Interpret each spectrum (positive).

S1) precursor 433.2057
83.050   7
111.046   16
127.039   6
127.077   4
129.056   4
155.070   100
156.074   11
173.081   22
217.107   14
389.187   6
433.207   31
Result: Tentatively 1,4,7,14,17,20-hexaoxacyclohexacosane-8,13,21,26-tetrone, O=C1CCCCC(=O)OCCOCCOC(=O)CCCCC(=O)OCCOCCO1 (C20H32O10, [M+H]+). Class: Carboxylic acids and derivatives. Retention time: 62 s.
Possible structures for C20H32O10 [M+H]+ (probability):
1,4,7,14,17,20-hexaoxacyclohexacosane-8,13,21,26-tetrone, O=C1CCCCC(=O)OCCOCCOC(=O)CCCCC(=O)OCCOCCO1 (66%)
something else (34%)

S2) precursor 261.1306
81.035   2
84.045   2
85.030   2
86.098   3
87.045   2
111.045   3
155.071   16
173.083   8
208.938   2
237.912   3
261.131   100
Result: Formula: undetermined. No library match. Retention time: 62 s.

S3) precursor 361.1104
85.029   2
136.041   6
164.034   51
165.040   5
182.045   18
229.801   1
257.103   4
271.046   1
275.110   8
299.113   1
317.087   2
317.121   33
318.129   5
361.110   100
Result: Neutral losses: CO2 to 317.121, C3H2O3 to 275.110. Main product ions: 317.121 C12H22NaO8+, 275.110 C10H20NaO7+, 257.103 C12H17O6+. Ion C13H22NaO10+, likely [M+Na]+ of C13H22O10; structure open. Retention time: 63 s.

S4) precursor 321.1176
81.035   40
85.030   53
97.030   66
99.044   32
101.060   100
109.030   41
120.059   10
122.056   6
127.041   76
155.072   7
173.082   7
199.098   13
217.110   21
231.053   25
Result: Composition C13H21O9+; not identified further. This ion alone may not settle the call. Retention time: 64 s.

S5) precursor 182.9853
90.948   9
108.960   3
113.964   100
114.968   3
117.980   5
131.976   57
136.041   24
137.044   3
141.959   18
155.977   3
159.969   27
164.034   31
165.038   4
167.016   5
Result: Reads as inorganic or metal-containing ion. Retention time: 66 s.

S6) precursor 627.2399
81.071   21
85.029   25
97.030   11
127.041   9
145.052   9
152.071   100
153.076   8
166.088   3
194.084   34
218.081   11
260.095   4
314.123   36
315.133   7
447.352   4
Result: Best ion formula, uncertain: C28H39N2O14+. Retention time: 67 s.

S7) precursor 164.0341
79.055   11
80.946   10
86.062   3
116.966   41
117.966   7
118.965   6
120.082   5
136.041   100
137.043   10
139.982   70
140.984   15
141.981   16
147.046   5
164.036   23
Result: Composition C8H6NO3+; not identified further. This scan alone may not settle the call. Some main peaks are unassigned, so the spectrum may be mixed. Retention time: 67 s.

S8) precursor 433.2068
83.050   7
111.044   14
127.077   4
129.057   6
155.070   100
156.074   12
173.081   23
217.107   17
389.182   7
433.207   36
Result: Tentatively 1,4,7,14,17,20-hexaoxacyclohexacosane-8,13,21,26-tetrone, O=C1CCCCC(=O)OCCOCCOC(=O)CCCCC(=O)OCCOCCO1 (C20H32O10, [M+H]+). Retention time: 68 s.
Possible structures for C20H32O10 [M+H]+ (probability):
1,4,7,14,17,20-hexaoxacyclohexacosane-8,13,21,26-tetrone, O=C1CCCCC(=O)OCCOCCOC(=O)CCCCC(=O)OCCOCCO1 (67%)
something else (33%)

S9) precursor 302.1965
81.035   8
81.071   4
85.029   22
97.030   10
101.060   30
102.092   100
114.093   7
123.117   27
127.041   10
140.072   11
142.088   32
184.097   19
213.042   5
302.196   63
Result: Best ion formula, uncertain: C15H28NO5+. This scan alone may not settle the call. Retention time: 68 s.
Possible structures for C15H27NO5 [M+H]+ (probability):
CC1(C)CC(OC(=O)CCC(=O)O)CC(C)(C)N1CCO (14%)
CCON1C(C)(C)CC(OC(=O)CCC(=O)O)CC1(C)C (7%)
something else (79%)

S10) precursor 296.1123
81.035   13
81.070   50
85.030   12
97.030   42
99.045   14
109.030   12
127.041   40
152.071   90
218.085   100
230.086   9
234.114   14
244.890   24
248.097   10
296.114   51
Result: Assigned ions: 234.114 C13H16NO3+, 152.071 C8H10NO2+, 99.045 C5H7O2+, 81.070 C6H9+. Best ion formula, uncertain: C14H18NO6+. Retention time: 71 s.

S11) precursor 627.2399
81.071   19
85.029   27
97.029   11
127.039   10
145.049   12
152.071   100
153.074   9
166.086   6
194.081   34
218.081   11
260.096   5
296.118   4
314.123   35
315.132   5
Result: Best ion formula, uncertain: C28H39N2O14+. Retention time: 73 s.

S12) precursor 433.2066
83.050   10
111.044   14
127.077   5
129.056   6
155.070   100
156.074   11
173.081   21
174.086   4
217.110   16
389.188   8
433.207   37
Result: Tentatively Lactone G (AA-DEG), O=C1CCCCC(=O)OCCOCCO1 (C10H16O5, [2M+H]+). This ion alone may not settle the call. Retention time: 74 s.

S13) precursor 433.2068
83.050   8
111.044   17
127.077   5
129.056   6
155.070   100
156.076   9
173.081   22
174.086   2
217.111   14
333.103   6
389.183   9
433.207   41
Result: Peaks explained: 173.081 C8H13O4+, 155.070 C8H11O3+. Tentatively 1,4,7,14,17,20-hexaoxacyclohexacosane-8,13,21,26-tetrone, O=C1CCCCC(=O)OCCOCCOC(=O)CCCCC(=O)OCCOCCO1 (C20H32O10, [M+H]+). Retention time: 80 s.
Possible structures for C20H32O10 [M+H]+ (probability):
1,4,7,14,17,20-hexaoxacyclohexacosane-8,13,21,26-tetrone, O=C1CCCCC(=O)OCCOCCOC(=O)CCCCC(=O)OCCOCCO1 (66%)
something else (34%)

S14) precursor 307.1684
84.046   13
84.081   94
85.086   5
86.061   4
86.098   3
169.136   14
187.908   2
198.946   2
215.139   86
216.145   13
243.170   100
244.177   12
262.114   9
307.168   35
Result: Formula candidates: C13H27N2O4S+ 0.54. The first would be C13H26N2O4S as [M+H]+. Assuming C13H27N2O4S+: main product ions: 243.170 C12H23N2O3+, 215.139 C10H19N2O3+, 86.061 C4H8NO+, 84.081 C5H10N+. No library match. Retention time: 80 s.

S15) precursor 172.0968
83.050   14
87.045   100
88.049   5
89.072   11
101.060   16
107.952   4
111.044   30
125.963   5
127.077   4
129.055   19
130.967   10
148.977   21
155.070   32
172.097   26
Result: Neutral losses: NH3 to 155.070. Fragments: 155.070 C8H11O3+, 87.045 C4H7O2+. Best ion formula, uncertain: C8H14NO3+. Retention time: 81 s.

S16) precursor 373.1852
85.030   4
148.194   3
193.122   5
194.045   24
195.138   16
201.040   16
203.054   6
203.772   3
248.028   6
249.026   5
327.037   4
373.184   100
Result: Neutral losses: C6H12O6 to 193.122. By mass alone: 85.030 C4H5O2+. Formula: undetermined. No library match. Retention time: 84 s.

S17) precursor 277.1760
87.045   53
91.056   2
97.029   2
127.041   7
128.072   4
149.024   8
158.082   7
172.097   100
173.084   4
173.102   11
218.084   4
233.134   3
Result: Fragments: 172.097 C8H14NO3+, 158.082 C7H12NO3+, 149.024 C8H5O3+, 87.045 C4H7O2+. Best ion formula, uncertain: C12H25N2O5+. Retention time: 84 s.

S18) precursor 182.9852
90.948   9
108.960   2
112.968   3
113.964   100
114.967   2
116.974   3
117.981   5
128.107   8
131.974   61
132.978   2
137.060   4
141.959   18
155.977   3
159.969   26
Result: Reads as inorganic or metal-containing ion. Retention time: 84 s.

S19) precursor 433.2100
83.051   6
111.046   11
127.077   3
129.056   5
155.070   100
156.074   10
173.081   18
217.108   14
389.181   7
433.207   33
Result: Main product ions: 389.181 C18H29O9+, 217.108 C10H17O5+, 173.081 C8H13O4+, 155.070 C8H11O3+. Tentatively 1,4,7,14,17,20-hexaoxacyclohexacosane-8,13,21,26-tetrone, O=C1CCCCC(=O)OCCOCCOC(=O)CCCCC(=O)OCCOCCO1 (C20H32O10, [M+H]+). Retention time: 86 s.
Possible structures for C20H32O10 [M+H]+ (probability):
1,4,7,14,17,20-hexaoxacyclohexacosane-8,13,21,26-tetrone, O=C1CCCCC(=O)OCCOCCOC(=O)CCCCC(=O)OCCOCCO1 (67%)
something else (33%)

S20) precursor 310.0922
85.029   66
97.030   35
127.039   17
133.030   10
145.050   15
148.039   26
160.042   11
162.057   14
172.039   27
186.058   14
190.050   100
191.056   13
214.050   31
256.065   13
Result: Neutral losses: C6H10O5 to 148.039. Peaks explained: 190.050 C10H8NO3+, 85.029 C4H5O2+. Tentatively O=C1c2ccccc2C(=O)N1C1OC(CO)C(O)C(O)C1O (C14H15NO7, [M+H]+). Retention time: 86 s.
Possible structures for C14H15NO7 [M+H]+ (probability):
O=C1c2ccccc2C(=O)N1C1OC(CO)C(O)C(O)C1O (53%)
O=C1c2ccccc2C(=O)N1C1C(O)OC(CO)C(O)C1O (5%)
something else (42%)

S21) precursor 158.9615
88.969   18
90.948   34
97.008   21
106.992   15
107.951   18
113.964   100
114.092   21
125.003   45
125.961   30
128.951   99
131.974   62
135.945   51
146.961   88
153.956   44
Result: Reads as inorganic or metal-containing ion. Retention time: 87 s.

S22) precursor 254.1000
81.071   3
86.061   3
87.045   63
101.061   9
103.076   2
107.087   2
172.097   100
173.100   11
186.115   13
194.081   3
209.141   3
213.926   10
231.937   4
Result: Assigned ions: 172.097 C8H14NO3+, 87.045 C4H7O2+. Tentatively 2-[acetyl(2-acetyloxyethyl)amino]ethyl acetate, CC(=O)OCCN(CCOC(C)=O)C(C)=O (C10H17NO5, [M+Na]+). Retention time: 87 s.
Possible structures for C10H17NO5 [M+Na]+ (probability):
2-[acetyl(2-acetyloxyethyl)amino]ethyl acetate, CC(=O)OCCN(CCOC(C)=O)C(C)=O (64%)
something else (36%)

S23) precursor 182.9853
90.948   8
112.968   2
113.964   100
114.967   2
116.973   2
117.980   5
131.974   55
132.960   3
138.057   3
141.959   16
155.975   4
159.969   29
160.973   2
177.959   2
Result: Reads as inorganic or metal-containing ion. Retention time: 90 s.

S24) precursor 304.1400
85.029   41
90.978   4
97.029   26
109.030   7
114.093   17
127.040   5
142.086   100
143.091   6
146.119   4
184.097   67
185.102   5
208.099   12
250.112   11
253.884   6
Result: Peaks explained: 184.097 C9H14NO3+, 142.086 C7H12NO2+, 97.029 C5H5O2+, 85.029 C4H5O2+. Best ion formula, uncertain: C13H22NO7+. Retention time: 91 s.

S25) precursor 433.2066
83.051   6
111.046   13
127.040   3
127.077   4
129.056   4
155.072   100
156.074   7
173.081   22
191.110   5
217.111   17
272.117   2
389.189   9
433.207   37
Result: Composition C20H33O10+; not identified further. This ion alone may not settle the call. Some main peaks are unassigned, so the spectrum may be mixed. Retention time: 92 s.

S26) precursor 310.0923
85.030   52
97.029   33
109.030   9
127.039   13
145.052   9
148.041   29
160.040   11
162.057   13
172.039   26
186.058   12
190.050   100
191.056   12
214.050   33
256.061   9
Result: Peaks explained: 214.050 C12H8NO3+, 190.050 C10H8NO3+, 97.029 C5H5O2+. Tentatively O=C1c2ccccc2C(=O)N1C1OC(CO)C(O)C(O)C1O (C14H15NO7, [M+H]+). Class: Isoindoles and derivatives. Retention time: 92 s.
Possible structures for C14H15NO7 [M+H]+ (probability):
O=C1c2ccccc2C(=O)N1C1OC(CO)C(O)C(O)C1O (53%)
O=C1c2ccccc2C(=O)N1C1C(O)OC(CO)C(O)C1O (5%)
something else (42%)

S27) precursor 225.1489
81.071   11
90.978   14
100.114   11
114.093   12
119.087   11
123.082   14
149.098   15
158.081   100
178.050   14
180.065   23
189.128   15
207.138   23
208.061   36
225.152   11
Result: Neutral losses: H2O to 207.138, 2 H2O to 189.128. Formula: undetermined. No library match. Retention time: 92 s.

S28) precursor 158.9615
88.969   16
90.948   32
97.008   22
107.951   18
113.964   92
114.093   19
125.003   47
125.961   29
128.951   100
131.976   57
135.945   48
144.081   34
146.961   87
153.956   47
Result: Reads as inorganic or metal-containing ion. Retention time: 93 s.

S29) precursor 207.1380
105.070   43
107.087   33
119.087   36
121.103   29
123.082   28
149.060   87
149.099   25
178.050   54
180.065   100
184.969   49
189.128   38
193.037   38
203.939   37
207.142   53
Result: Neutral losses: H2O to 189.128. By mass alone: 105.070 C8H9+. Formula: undetermined. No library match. Retention time: 93 s.

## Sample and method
Organism: Zea mays
Mass spectrometer: Q-Exactive
Health: healthy
Method: Q-Exactive LC-MS/MS
Dataset: 3D-Maize I
